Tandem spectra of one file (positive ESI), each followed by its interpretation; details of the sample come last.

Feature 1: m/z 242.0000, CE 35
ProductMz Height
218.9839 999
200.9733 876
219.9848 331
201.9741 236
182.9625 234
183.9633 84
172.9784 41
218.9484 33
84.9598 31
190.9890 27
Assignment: Reads as inorganic or metal-containing ion. Retention time: 40 s.

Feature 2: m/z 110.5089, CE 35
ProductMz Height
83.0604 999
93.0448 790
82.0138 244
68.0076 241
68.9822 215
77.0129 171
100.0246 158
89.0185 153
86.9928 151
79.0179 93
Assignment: No annotation. Retention time: 44 s.

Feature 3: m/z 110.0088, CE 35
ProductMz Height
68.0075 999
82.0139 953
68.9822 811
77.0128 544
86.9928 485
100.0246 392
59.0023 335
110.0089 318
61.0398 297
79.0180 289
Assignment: Mass differences fit CO to 82.0139. Retention time: 40 s.

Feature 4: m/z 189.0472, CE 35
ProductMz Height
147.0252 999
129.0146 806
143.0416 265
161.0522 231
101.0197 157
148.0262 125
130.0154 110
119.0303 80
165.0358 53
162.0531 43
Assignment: Probably not a sample metabolite as such: magnesium adduct ion, MgC3H9N4O4+. Retention time: 39 s.

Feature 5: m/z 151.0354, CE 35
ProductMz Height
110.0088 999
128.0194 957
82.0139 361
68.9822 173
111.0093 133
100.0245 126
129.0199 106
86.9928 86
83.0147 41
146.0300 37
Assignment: Probably not a sample metabolite as such: magnesium adduct ion, MgC5H7N2O2+. This scan alone may not settle the call. Retention time: 42 s.

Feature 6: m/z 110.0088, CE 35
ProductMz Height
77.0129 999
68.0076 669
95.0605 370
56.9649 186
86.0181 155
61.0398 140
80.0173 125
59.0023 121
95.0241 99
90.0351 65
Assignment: Not annotated. Retention time: 44 s.

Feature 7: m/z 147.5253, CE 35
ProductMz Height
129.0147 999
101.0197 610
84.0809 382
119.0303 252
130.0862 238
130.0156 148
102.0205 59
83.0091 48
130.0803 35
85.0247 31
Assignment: Not annotated. Retention time: 41 s.

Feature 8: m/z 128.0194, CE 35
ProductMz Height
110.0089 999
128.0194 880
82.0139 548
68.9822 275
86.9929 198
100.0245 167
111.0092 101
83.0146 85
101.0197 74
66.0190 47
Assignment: Probably not a sample metabolite as such: magnesium adduct ion, MgC3H6NO3+. Retention time: 40 s.

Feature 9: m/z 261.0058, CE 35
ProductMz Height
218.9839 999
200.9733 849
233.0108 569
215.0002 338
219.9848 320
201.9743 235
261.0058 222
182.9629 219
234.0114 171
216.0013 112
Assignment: Reads as inorganic or metal-containing ion. This scan alone may not settle the call. Retention time: 41 s.

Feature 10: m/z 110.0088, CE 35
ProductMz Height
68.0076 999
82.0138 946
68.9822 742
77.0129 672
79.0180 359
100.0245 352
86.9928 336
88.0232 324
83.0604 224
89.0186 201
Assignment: Mass differences fit CO to 82.0138. Retention time: 43 s.

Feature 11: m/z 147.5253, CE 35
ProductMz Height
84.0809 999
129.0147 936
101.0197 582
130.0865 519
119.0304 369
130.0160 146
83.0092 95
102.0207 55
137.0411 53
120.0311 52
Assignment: Unknown. Retention time: 42 s.

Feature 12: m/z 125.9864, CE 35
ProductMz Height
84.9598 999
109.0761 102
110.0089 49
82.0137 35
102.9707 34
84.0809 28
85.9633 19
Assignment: Reads as inorganic or metal-containing ion. This scan alone may not settle the call. Retention time: 42 s.

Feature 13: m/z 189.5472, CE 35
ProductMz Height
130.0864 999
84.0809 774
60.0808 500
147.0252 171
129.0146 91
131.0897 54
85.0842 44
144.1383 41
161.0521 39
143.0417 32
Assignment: Unassigned. Retention time: 44 s.

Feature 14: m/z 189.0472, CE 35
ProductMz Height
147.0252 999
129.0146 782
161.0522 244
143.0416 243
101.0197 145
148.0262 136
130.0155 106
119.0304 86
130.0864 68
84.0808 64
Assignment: Probably not a sample metabolite as such: magnesium adduct ion, MgC3H9N4O4+. Retention time: 42 s.

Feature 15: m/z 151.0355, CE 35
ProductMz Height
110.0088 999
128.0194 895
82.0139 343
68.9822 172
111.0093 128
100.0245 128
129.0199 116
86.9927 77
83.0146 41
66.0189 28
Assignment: Probably not a sample metabolite as such: magnesium adduct ion, MgC5H7N2O2+. This scan alone may not settle the call. Retention time: 41 s.

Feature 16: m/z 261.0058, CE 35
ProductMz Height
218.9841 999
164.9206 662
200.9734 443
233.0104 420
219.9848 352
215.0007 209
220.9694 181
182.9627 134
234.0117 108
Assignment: Reads as inorganic or metal-containing ion. This scan alone may not settle the call. Retention time: 43 s.

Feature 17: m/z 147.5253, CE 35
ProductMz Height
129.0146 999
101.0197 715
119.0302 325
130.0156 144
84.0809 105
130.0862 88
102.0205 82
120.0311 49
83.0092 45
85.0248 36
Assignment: No confident match or formula. Retention time: 39 s.

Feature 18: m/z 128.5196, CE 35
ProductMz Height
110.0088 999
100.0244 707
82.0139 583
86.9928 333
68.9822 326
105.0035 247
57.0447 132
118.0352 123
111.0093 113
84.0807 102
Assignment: No confident match or formula. Retention time: 44 s.

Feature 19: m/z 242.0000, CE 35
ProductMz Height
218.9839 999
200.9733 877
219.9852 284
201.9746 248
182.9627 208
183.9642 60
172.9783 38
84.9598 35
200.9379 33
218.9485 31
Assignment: Reads as inorganic or metal-containing ion. Retention time: 41 s.

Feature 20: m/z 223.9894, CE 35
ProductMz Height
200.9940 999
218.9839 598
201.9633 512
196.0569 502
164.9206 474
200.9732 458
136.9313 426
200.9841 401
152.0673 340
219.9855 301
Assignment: Reads as inorganic or metal-containing ion. Retention time: 43 s.

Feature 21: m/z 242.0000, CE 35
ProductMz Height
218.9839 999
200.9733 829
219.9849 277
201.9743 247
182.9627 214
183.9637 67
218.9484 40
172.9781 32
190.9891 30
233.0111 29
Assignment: Reads as inorganic or metal-containing ion. Retention time: 39 s.

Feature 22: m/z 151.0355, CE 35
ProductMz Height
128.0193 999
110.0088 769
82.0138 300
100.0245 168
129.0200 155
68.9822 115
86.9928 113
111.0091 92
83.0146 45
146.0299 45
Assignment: Probably not a sample metabolite as such: magnesium adduct ion, MgC5H7N2O2+. Retention time: 43 s.

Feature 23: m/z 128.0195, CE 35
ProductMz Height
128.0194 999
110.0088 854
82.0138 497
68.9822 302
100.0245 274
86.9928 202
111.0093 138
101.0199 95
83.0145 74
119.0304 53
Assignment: Probably not a sample metabolite as such: magnesium adduct ion, MgC3H6NO3+. Retention time: 43 s.

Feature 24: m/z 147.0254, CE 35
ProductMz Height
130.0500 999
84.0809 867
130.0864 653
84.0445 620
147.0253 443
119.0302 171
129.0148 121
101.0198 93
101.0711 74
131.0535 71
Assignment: Mass differences fit H2O to 129.0148, CO to 119.0302. Retention time: 45 s.

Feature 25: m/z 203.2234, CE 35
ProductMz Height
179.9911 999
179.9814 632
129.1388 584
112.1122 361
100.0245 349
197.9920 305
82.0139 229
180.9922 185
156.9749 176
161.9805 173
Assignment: Ion formula C10H27N4+; adduct and structure open. Much of the strong signal is not assigned to this ion. The spectrum may be mixed. Retention time: 43 s.

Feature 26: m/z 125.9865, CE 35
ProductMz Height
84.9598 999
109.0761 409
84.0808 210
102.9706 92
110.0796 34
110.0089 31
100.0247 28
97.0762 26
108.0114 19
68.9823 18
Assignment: Reads as inorganic or metal-containing ion. Retention time: 43 s.

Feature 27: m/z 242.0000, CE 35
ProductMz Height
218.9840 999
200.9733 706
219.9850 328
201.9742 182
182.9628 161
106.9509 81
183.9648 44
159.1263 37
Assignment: Reads as inorganic or metal-containing ion. Retention time: 42 s.

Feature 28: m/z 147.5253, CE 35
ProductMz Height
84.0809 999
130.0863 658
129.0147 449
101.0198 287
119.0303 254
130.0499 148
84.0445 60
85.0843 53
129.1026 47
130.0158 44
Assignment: Not annotated. Retention time: 43 s.

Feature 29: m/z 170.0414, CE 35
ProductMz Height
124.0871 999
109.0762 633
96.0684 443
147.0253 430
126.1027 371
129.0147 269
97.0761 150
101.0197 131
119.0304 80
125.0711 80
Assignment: Probably not a sample metabolite as such: magnesium adduct ion, MgC4H8N3O3+. This scan alone may not settle the call. The spectrum may be mixed. Retention time: 43 s.

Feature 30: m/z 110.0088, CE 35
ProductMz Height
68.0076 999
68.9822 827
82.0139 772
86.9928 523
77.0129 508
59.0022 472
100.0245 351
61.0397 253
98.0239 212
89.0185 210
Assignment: Mass differences fit CO to 82.0139. Retention time: 42 s.

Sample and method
Instrument: Thermo Orbitrap Exploris 480
Study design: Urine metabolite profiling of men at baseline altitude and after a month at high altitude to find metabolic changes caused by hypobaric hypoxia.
Run type: pooled QC
Sample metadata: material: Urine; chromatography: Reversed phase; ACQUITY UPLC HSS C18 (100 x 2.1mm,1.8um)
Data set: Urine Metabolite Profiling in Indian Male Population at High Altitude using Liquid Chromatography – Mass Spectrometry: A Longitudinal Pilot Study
